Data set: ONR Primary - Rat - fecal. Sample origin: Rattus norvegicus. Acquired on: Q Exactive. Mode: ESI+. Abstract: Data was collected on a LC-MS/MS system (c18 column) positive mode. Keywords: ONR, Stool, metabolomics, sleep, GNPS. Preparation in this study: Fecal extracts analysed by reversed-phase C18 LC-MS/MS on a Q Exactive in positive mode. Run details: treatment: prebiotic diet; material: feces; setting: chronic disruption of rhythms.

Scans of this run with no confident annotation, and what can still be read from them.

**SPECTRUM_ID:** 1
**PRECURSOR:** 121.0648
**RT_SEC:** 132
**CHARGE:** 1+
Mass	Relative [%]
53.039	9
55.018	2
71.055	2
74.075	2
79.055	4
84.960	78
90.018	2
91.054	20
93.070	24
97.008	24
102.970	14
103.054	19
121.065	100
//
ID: Ion formula C8H9O+; adduct and structure open.

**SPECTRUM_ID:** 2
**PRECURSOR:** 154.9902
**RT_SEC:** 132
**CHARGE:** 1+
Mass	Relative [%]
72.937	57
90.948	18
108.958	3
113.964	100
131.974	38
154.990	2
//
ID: Reads as inorganic or metal-containing ion.

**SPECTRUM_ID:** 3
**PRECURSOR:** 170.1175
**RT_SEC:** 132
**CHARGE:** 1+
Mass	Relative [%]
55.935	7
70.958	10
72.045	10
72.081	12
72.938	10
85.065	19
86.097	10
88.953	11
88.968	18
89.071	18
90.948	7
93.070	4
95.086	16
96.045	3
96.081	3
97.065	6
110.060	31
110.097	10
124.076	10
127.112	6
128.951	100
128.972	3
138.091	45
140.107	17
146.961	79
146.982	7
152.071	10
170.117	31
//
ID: C9H16NO2+; most likely C9H15NO2 as [M+H]+. No structure assigned. Some main peaks are unassigned, so the spectrum may be mixed.

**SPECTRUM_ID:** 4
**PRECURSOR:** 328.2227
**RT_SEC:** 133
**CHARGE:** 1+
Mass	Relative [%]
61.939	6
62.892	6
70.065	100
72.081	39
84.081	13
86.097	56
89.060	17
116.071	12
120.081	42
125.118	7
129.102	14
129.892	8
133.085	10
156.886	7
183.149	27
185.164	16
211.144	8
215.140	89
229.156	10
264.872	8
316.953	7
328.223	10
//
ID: C16H30N3O4+; most likely C16H29N3O4 as [M+H]+. No structure assigned.
Peak formulas, by exact mass: 328.223: precursor | 229.156: C11H21N2O3+ | 215.140: C10H19N2O3+ | 211.144: C11H19N2O2+ | 185.164: C10H21N2O+ | 183.149: C10H19N2O+ | 129.102: C6H13N2O+ | 120.081: C8H10N+ | 116.071: C5H10NO2+ | 86.097: C5H12N+ | 84.081: C5H10N+ | 72.081: C4H10N+ | 70.065: C4H8N+
Ranked candidates for C16H29N3O4 [M+H]+: Ile-Val-Pro, CCC(C)C(N)C(=O)NC(C(=O)N1CCCC1C(=O)O)C(C)C, p=0.09 | Ile-Pro-Val, CCC(C)C(N)C(=O)N1CCCC1C(=O)NC(C(=O)O)C(C)C, p=0.07 | Val-Ile-Pro, CCC(C)C(NC(=O)C(N)C(C)C)C(=O)N1CCCC1C(=O)O, p=0.03 | none of these, p=0.81

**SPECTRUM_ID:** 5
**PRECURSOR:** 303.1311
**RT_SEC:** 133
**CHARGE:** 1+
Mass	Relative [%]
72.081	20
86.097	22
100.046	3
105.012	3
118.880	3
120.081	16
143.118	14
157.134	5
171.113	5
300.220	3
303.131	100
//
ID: [M+Na]+ of C14H20N2O4; probably Tyrosyl-Valine, CC(C)C(NC(=O)C(N)Cc1ccc(O)cc1)C(=O)O or a near isomer. Another ion of the same compound would help confirm this.
Peak formulas, by exact mass: 303.131: precursor | 171.113: C8H15N2O2+ | 157.134: C8H17N2O+ | 143.118: C7H15N2O+ | 120.081: C8H10N+ | 86.097: C5H12N+ | 72.081: C4H10N+

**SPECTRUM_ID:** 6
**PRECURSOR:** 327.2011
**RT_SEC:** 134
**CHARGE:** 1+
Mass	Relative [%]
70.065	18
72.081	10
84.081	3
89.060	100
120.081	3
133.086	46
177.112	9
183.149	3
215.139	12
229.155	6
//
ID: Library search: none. No formula scored well. Fragments with one fitting formula: 133.086 C6H13O3+, 89.060 C4H9O2+, 72.081 C4H10N+, 70.065 C4H8N+. Possible markers: 133.086 (polyethylene glycol unit), 89.060 (polyethylene glycol unit), 70.065 (proline immonium).

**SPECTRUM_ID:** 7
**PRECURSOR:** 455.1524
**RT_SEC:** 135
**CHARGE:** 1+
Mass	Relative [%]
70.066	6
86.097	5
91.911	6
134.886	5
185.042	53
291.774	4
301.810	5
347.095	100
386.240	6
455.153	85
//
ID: Tentative composition C19H28NaO11+.
Peak formulas, by exact mass: 455.153: precursor | 347.095: C12H20NaO10+ | 185.042: C6H10NaO5+

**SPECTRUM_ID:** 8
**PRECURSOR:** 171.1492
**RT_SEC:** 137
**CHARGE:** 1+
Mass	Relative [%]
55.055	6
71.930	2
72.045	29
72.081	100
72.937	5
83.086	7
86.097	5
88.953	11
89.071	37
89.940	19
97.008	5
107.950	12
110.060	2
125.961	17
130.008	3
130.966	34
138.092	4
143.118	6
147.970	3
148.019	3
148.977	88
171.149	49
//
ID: [M+H]+ of C9H18N2O; best candidate, uncertain: 3-Cyclohexyl-1,1-dimethylurea, CN(C)C(=O)NC1CCCCC1.

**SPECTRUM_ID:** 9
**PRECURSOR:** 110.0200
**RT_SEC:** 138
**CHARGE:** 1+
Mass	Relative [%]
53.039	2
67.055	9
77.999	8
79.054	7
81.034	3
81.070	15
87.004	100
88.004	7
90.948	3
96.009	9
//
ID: Probably not a sample metabolite as such: magnesium adduct ion, MgC2H4N3O+. A better scan would help confirm this.

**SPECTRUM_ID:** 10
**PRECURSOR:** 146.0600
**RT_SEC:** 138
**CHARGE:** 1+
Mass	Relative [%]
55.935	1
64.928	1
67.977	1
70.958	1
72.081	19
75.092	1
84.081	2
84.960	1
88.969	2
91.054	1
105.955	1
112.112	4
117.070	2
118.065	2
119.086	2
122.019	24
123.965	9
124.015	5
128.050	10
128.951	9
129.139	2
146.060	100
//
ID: Tentative composition C9H8NO+.

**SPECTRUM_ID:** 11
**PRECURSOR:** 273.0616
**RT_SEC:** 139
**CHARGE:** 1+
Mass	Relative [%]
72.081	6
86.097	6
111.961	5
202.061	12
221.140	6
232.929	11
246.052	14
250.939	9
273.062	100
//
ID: Reads as metal adduct ion.

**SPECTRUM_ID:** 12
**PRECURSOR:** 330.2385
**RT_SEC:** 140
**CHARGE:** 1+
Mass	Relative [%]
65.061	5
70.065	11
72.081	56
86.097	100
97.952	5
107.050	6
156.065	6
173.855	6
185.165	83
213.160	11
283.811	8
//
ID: C16H32N3O4+; most likely C16H31N3O4 as [M+H]+. No structure assigned.
Peak formulas, by exact mass: 213.160: C11H21N2O2+ | 185.165: C10H21N2O+ | 156.065: C7H10NO3+ | 107.050: C7H7O+ | 86.097: C5H12N+ | 72.081: C4H10N+ | 70.065: C4H8N+
Ranked candidates for C16H31N3O4 [M+H]+: Leu-Val-Val, CC(C)CC(N)C(=O)NC(C(=O)NC(C(=O)O)C(C)C)C(C)C, p=0.11 | Ile-Val-Val, CCC(C)C(N)C(=O)NC(C(=O)NC(C(=O)O)C(C)C)C(C)C, p=0.05 | Val-Ile-Val, CCC(C)C(NC(=O)C(N)C(C)C)C(=O)NC(C(=O)O)C(C)C, p=0.05 | Val-Leu-Val, CC(C)CC(NC(=O)C(N)C(C)C)C(=O)NC(C(=O)O)C(C)C, p=0.03 | none of these, p=0.76

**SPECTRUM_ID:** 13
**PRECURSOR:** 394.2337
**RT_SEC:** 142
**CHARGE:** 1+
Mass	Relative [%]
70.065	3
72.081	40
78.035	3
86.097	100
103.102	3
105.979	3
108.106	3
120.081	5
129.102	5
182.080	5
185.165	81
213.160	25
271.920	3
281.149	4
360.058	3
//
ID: [M+H]+ of C20H31N3O5; a weak lead is Leu-Val-Tyr, CC(C)CC(N)C(=O)NC(C(=O)NC(Cc1ccc(O)cc1)C(=O)O)C(C)C or something close to it.
Peak formulas, by exact mass: 281.149: C14H21N2O4+ | 213.160: C11H21N2O2+ | 185.165: C10H21N2O+ | 182.080: C9H12NO3+ | 129.102: C6H13N2O+ | 120.081: C8H10N+ | 86.097: C5H12N+ | 72.081: C4H10N+
Ranked candidates for C20H31N3O5 [M+H]+: Leu-Val-Tyr, CC(C)CC(N)C(=O)NC(C(=O)NC(Cc1ccc(O)cc1)C(=O)O)C(C)C, p=0.41 | Ile-Val-Tyr, CCC(C)C(N)C(=O)NC(C(=O)NC(Cc1ccc(O)cc1)C(=O)O)C(C)C, p=0.12 | none of these, p=0.47

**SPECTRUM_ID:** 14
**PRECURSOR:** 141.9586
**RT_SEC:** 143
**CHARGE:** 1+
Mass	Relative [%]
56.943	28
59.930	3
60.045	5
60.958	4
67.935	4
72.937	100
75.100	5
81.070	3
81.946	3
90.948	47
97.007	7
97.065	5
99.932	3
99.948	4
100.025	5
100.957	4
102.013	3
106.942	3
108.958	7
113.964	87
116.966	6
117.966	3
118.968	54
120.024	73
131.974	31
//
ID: Reads as inorganic or metal-containing ion.

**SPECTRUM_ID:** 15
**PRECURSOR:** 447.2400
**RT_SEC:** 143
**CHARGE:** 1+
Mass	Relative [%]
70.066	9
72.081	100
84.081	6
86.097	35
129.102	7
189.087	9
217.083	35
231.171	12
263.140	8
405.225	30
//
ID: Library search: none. No formula scored well. Fragments with one fitting formula: 129.102 C6H13N2O+, 86.097 C5H12N+, 84.081 C5H10N+, 72.081 C4H10N+. Possible markers: 86.097 (leucine or isoleucine immonium).
